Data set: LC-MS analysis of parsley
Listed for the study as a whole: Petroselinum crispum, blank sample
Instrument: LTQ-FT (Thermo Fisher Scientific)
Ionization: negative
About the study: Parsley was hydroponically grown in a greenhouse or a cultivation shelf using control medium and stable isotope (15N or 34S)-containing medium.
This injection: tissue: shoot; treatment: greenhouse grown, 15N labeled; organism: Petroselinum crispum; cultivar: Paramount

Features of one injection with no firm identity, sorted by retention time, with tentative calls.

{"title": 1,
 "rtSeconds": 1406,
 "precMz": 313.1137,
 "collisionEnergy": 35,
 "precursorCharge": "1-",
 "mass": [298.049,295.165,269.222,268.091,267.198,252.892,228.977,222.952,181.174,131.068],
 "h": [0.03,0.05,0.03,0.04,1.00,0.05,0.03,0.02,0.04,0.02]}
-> Best ion formula, uncertain: C11H21O10-. Another ion of the same compound would help confirm this. Much of the strong signal is not assigned to this ion.

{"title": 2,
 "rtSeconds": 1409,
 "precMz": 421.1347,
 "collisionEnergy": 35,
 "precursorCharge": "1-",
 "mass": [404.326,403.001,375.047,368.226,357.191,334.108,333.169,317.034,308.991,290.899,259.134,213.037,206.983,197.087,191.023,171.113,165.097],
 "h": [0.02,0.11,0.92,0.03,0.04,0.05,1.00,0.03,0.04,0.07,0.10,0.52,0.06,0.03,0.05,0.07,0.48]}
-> Best ion formula, uncertain: C17H25O12-. A better scan would help confirm this. Much of the strong signal is not assigned to this ion.

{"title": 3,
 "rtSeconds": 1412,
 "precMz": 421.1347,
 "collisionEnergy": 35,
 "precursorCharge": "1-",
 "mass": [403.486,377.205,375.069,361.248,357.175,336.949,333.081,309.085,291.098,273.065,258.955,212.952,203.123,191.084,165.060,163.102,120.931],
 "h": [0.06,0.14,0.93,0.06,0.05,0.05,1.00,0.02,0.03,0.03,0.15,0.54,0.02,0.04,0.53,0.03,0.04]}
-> Best ion formula, uncertain: C17H25O12-. A better scan would help confirm this. Much of the strong signal is not assigned to this ion.

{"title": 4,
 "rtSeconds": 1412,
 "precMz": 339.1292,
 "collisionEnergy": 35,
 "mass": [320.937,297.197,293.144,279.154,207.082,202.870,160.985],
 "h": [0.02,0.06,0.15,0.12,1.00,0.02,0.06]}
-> Best ion formula, uncertain: C13H23O10-. A better scan would help confirm this. Much of the strong signal is not assigned to this ion.

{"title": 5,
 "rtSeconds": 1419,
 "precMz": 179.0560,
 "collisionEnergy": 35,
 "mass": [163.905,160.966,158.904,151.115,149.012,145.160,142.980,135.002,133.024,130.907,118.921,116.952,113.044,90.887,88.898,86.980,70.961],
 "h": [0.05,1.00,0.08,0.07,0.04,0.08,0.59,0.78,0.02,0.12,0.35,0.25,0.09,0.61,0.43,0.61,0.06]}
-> Best ion formula, uncertain: C6H11O6-. Much of the strong signal is not assigned to this ion.

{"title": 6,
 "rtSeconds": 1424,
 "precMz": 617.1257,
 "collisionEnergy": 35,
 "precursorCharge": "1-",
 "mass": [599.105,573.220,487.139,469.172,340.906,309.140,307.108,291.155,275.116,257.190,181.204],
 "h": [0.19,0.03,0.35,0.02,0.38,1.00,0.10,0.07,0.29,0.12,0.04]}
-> Formula candidates: C19H31N4O15P2- (score 0.77, explains 82%). If right, neutral C19H32N4O15P2, [M-H]-. Assuming C19H31N4O15P2-: main product ions: 340.906 C2H3N2O14P2-, 291.155 C12H23N2O6-.

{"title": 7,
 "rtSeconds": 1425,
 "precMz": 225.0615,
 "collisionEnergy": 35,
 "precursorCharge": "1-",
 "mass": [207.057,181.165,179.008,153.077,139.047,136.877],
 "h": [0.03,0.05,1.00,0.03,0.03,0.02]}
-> Composition C7H13O8-; not identified further. A better scan would help confirm this. Much of the strong signal is not assigned to this ion.

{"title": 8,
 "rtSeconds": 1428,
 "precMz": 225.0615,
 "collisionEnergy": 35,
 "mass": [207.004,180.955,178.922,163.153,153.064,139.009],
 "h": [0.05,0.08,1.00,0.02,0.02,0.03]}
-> Composition C7H13O8-; not identified further. A better scan would help confirm this. Much of the strong signal is not assigned to this ion.
